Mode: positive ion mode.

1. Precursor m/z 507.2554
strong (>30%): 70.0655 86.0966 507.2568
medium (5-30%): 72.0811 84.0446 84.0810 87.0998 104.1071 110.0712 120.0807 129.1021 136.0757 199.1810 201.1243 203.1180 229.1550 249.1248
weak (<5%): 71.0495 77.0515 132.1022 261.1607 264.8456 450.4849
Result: Fragments with one fitting formula: 136.0757 C8H10NO+, 132.1022 C6H14NO2+, 129.1021 C6H13N2O+, 120.0807 C8H10N+, 110.0712 C5H8N3+, 104.1071 C5H14NO+, 86.0966 C5H12N+, 84.0810 C5H10N+, 84.0446 C4H6NO+, 72.0811 C4H10N+, 71.0495 C4H7O+, 70.0655 C4H8N+. Possible markers: 120.0807 (phenylalanine immonium), 110.0712 (histidine immonium), 86.0966 (leucine or isoleucine immonium). No formula scored well. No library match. Retention time: 3.3 min.

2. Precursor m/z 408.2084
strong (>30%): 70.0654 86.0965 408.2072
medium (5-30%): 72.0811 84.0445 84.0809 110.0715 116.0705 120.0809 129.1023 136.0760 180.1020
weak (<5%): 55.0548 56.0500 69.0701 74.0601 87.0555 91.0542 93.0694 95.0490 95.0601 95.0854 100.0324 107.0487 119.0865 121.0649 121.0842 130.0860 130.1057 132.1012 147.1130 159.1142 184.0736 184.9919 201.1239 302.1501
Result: Fragments with one fitting formula: 136.0760 C8H10NO+, 130.0860 C6H12NO2+, 129.1023 C6H13N2O+, 120.0809 C8H10N+, 116.0705 C5H10NO2+, 110.0715 C5H8N3+, 95.0490 C6H7O+, 91.0542 C7H7+, 86.0965 C5H12N+, 84.0809 C5H10N+, 84.0445 C4H6NO+, 74.0601 C3H8NO+, 72.0811 C4H10N+, 70.0654 C4H8N+, 69.0701 C5H9+, 56.0500 C3H6N+. Possible markers: 120.0809 (phenylalanine immonium), 110.0715 (histidine immonium), 84.0809 (lysine or pipecolate immonium). Candidate ion formulas, none certain: C15H30N5O8+ (97% of fragment height). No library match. Retention time: 3.4 min.

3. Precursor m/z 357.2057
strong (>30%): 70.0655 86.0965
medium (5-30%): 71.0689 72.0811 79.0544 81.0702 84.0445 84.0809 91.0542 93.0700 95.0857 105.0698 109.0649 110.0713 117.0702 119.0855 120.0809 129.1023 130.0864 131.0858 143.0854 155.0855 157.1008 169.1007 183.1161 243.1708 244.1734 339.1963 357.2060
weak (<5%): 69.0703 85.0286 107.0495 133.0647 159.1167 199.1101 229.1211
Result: Fragments with one fitting formula: 169.1007 C13H13+, 157.1008 C12H13+, 155.0855 C12H11+, 143.0854 C11H11+, 131.0858 C10H11+, 130.0864 C6H12NO2+, 129.1023 C6H13N2O+, 120.0809 C8H10N+, 119.0855 C9H11+, 117.0702 C9H9+, 110.0713 C5H8N3+, 109.0649 C7H9O+, 105.0698 C8H9+, 95.0857 C7H11+, 93.0700 C7H9+, 91.0542 C7H7+, 86.0965 C5H12N+, 84.0809 C5H10N+, 84.0445 C4H6NO+, 81.0702 C6H9+, 79.0544 C6H7+, 72.0811 C4H10N+, 70.0655 C4H8N+. Possible markers: 120.0809 (phenylalanine immonium), 110.0713 (histidine immonium), 86.0965 (leucine or isoleucine immonium). No formula scored well. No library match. Retention time: 3.3 min.

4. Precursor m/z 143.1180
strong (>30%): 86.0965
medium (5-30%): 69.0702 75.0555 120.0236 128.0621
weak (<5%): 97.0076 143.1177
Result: Likely formula C7H14N2O ([M+H]+, ion C7H15N2O+). Confidence 0.83. Retention time: 3.3 min.
Peak assignments: 143.1177 = precursor; 86.0965 = C5H12N+ loss of C2H3NO; 75.0555 = C2H7N2O+ loss of C5H8; 69.0702 = C5H9+ loss of C2H6N2O

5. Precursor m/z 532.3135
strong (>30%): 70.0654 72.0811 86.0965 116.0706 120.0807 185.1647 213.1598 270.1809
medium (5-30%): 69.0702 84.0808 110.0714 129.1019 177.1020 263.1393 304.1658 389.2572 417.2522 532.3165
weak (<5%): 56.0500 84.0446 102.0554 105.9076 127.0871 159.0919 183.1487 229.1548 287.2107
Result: Likely formula C27H41N5O6 ([M+H]+, ion C27H42N5O6+). Confidence 0.85. Retention time: 3.3 min.
Structure candidates for C27H41N5O6 [M+H]+, most likely first: CCCC(NC(=O)CNC(=O)C(N)Cc1ccccc1)C(=O)NC(C(=O)N1CCCC1C(=O)O)C(C)CC (in silico) (11%); not listed (89%)
Peak assignments: 532.3165 = precursor; 304.1658 = C16H22N3O3+; 270.1809 = C13H24N3O3+; 263.1393 = C14H19N2O3+; 213.1598 = C11H21N2O2+; 185.1647 = C10H21N2O+; 177.1020 = C10H13N2O+; 159.0919 = C10H11N2+; 129.1019 = C6H13N2O+; 127.0871 = C6H11N2O+; 120.0807 = C8H10N+; 116.0706 = C5H10NO2+; 110.0714 = C5H8N3+; 102.0554 = C4H8NO2+; 86.0965 = C5H12N+; 84.0808 = C5H10N+; 84.0446 = C4H6NO+; 72.0811 = C4H10N+; 70.0654 = C4H8N+; 69.0702 = C5H9+; 56.0500 = C3H6N+

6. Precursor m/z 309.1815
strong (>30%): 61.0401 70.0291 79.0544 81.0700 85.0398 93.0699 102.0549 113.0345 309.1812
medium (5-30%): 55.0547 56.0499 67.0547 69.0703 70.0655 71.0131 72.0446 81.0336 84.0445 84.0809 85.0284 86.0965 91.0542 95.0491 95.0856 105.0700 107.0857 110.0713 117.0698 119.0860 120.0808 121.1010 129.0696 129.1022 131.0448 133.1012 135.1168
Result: Best ion formula, uncertain: C16H25N2O4+. Confidence 0.52. Retention time: 3.4 min.
Peak assignments: 309.1812 = precursor; 135.1168 = C10H15+; 133.1012 = C10H13+; 131.0448 = C4H7N2O3+; 129.1022 = C6H13N2O+; 129.0696 = C10H9+; 121.1010 = C9H13+; 120.0808 = C8H10N+; 119.0860 = C9H11+; 117.0698 = C9H9+; 113.0345 = C4H5N2O2+; 107.0857 = C8H11+; 105.0700 = C8H9+; 102.0549 = C4H8NO2+; 95.0856 = C7H11+; 95.0491 = C6H7O+; 93.0699 = C7H9+; 91.0542 = C7H7+; 86.0965 = C5H12N+; 85.0398 = C3H5N2O+; 85.0284 = C4H5O2+; 84.0809 = C5H10N+; 84.0445 = C4H6NO+; 81.0700 = C6H9+; 81.0336 = C5H5O+; 79.0544 = C6H7+; 72.0446 = C3H6NO+; 71.0131 = C3H3O2+; 70.0655 = C4H8N+; 70.0291 = C3H4NO+; 69.0703 = C5H9+; 67.0547 = C5H7+; 56.0499 = C3H6N+; 55.0547 = C4H7+

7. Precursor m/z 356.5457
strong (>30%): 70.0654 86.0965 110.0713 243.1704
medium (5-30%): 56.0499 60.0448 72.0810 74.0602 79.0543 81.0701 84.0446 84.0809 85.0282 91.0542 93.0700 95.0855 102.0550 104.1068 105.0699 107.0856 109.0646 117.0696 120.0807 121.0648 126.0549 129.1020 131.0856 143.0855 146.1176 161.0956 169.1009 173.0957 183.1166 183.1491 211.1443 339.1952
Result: Fragments with one fitting formula: 146.1176 C7H16NO2+, 143.0855 C11H11+, 131.0856 C10H11+, 129.1020 C6H13N2O+, 126.0549 C6H8NO2+, 121.0648 C8H9O+, 120.0807 C8H10N+, 117.0696 C9H9+, 110.0713 C5H8N3+, 109.0646 C7H9O+, 107.0856 C8H11+, 105.0699 C8H9+, 104.1068 C5H14NO+, 102.0550 C4H8NO2+, 95.0855 C7H11+, 93.0700 C7H9+, 91.0542 C7H7+, 86.0965 C5H12N+, 85.0282 C4H5O2+, 84.0809 C5H10N+, 84.0446 C4H6NO+, 81.0701 C6H9+, 79.0543 C6H7+, 74.0602 C3H8NO+, 72.0810 C4H10N+, 70.0654 C4H8N+, 60.0448 C2H6NO+, 56.0499 C3H6N+. Possible markers: 110.0713 (histidine immonium), 86.0965 (leucine or isoleucine immonium), 84.0446 (glutamate or glutamine fragment). No formula scored well. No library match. Retention time: 3.4 min.

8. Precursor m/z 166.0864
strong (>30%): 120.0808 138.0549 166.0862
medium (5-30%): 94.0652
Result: [M+H]+ of C9H11NO2; best candidate, uncertain: benzocaine, CCOC(=O)c1ccc(N)cc1. Confidence 0.51. Retention time: 3.3 min.
Structure candidates for C9H11NO2 [M+H]+, most likely first: benzocaine, CCOC(=O)c1ccc(N)cc1 (51%); Ethyl 3-aminobenzoate, CCOC(=O)c1cccc(N)c1 (10%); not listed (39%)
Peak assignments: 166.0862 = precursor; 138.0549 = C7H8NO2+ loss of C2H4; 120.0808 = C8H10N+ loss of CH2O2; 94.0652 = C6H8N+ loss of C3H4O2

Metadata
Source given for the study: environmental samples
Mass spectrometer: Q Exactive
Method: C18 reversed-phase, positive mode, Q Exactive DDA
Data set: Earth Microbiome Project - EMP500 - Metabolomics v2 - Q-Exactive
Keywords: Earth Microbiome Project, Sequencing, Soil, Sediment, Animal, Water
